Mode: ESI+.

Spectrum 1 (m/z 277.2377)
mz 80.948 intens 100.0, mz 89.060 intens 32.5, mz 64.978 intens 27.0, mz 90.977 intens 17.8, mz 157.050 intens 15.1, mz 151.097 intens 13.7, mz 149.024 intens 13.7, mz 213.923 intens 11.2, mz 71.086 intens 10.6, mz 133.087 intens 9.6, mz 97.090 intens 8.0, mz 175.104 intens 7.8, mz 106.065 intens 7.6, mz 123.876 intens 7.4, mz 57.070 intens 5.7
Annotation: Composition C15H33O4+; not identified further. Much of the strong signal is not assigned to this ion. Observed at 302 s.

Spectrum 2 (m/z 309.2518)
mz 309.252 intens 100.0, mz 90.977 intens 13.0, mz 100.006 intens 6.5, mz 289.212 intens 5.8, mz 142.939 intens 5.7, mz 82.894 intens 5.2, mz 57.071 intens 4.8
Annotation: Best ion formula, uncertain: C16H34N2NaO2+. This ion alone may not settle the call. Observed at 304 s.

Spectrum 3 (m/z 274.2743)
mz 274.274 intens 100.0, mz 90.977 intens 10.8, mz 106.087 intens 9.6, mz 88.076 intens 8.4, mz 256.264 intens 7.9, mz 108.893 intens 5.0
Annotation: Composition C16H36NO2+; not identified further. Confidence 1.00. Observed at 305 s.
Fragment ions: 88.076: C4H10NO+ | 106.087: C4H12NO2+ | 256.264: C16H34NO+ loss of H2O | 274.274: precursor

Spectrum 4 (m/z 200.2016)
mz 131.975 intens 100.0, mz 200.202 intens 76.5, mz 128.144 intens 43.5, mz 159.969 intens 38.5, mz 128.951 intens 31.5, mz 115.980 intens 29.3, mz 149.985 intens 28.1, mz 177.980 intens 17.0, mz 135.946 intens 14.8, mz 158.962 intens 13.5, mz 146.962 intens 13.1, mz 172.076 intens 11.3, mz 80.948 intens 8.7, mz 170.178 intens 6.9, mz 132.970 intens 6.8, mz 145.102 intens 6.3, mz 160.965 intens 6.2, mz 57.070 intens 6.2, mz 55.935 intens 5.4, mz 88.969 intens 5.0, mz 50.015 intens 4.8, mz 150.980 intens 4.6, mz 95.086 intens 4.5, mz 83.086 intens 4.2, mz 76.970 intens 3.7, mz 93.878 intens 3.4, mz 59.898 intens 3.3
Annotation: Composition C12H26NO+; not identified further. This scan alone may not settle the call. Much of the strong signal is not assigned to this ion. Observed at 309 s.

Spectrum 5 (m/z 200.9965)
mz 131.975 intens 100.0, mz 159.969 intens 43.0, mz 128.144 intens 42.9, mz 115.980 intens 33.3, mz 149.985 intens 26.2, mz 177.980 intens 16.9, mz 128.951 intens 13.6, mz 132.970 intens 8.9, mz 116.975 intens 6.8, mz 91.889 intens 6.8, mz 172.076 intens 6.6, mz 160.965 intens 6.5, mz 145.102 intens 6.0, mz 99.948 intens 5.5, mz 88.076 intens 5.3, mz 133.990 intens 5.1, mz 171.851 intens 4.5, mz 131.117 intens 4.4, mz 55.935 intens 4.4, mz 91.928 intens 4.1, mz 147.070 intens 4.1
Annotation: Likely inorganic or metal-containing ion. Confidence 0.80. Observed at 309 s.

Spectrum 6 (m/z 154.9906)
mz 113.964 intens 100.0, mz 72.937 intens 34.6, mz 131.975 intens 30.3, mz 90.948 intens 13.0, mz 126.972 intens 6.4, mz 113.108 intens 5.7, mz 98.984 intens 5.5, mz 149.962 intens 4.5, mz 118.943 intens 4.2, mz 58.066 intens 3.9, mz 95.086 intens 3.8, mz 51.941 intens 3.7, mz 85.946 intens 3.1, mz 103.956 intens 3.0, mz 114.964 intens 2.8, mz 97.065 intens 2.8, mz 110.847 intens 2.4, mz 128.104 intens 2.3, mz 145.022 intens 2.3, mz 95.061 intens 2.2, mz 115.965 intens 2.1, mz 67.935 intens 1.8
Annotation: Likely inorganic or metal-containing ion. Confidence 0.80. Observed at 315 s.

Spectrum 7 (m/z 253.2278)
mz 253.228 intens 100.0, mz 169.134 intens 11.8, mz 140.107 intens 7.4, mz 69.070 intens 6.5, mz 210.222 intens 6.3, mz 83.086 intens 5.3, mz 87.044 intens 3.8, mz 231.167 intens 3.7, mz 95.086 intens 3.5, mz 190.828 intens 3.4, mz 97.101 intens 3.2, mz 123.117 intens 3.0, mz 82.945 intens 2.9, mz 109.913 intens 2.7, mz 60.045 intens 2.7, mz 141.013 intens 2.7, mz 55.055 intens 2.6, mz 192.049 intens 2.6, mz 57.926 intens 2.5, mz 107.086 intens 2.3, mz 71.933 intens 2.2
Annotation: Best ion formula, uncertain: C15H29N2O+. Confidence 0.75. Observed at 315 s.
Fragment ions: 55.055: C4H7+ | 60.045: C2H6NO+ | 69.070: C5H9+ | 83.086: C6H11+ | 95.086: C7H11+ | 97.101: C7H13+ | 107.086: C8H11+ | 123.117: C9H15+ | 140.107: C8H14NO+ | 169.134: C9H17N2O+ loss of C6H12 | 210.222: C14H28N+ loss of HNCO | 253.228: precursor
Structure candidates for C15H28N2O [M+H]+, most likely first: bis(4-ethylpiperidin-1-yl)methanone, CCC1CCN(C(=O)N2CCC(CC)CC2)CC1, p=0.19 | bis(3-ethylpiperidin-1-yl)methanone, CCC1CCCN(C(=O)N2CCCC(CC)C2)C1, p=0.17 | bis(4,4-dimethylpiperidin-1-yl)methanone, CC1(C)CCN(C(=O)N2CCC(C)(C)CC2)CC1, p=0.05 | something else, p=0.59

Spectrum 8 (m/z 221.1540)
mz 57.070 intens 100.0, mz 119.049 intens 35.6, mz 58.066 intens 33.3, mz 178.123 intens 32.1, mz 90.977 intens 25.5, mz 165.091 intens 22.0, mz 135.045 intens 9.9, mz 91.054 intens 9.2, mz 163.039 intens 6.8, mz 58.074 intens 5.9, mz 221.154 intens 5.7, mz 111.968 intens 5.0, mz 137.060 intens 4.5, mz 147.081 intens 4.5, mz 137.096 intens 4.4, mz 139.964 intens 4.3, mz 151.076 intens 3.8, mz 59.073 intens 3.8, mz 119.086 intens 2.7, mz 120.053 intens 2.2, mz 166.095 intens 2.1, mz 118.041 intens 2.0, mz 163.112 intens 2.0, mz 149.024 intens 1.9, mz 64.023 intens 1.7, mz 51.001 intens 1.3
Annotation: [M+H]+ of C14H20O2, probably 2,6-Di-tert-butyl-1,4-benzoquinone, CC(C)(C)C1=CC(=O)C=C(C(C)(C)C)C1=O. Confidence 0.83. Observed at 316 s.
Fragment ions: 57.070: C4H9+ (piece *C(C)(C)C) | 91.054: C7H7+ | 119.049: C8H7O+ | 135.045: C8H7O2+ loss of C6H14 | 137.060: C8H9O2+ loss of C6H12 | 137.096: C9H13O+ loss of C5H8O | 147.081: C10H11O+ loss of C4H10O | 165.091: C10H13O2+ (piece *C1=CC(=O)C=C(C(C)(C)C)C1=O) | 221.154: precursor
Structure candidates for C14H20O2 [M+H]+, most likely first: 2,6-Di-tert-butyl-1,4-benzoquinone, CC(C)(C)C1=CC(=O)C=C(C(C)(C)C)C1=O, p=0.83 | CC(C)(C)C1=CC(=O)C(C(C)(C)C)=CC1=O, p=0.07 | something else, p=0.10
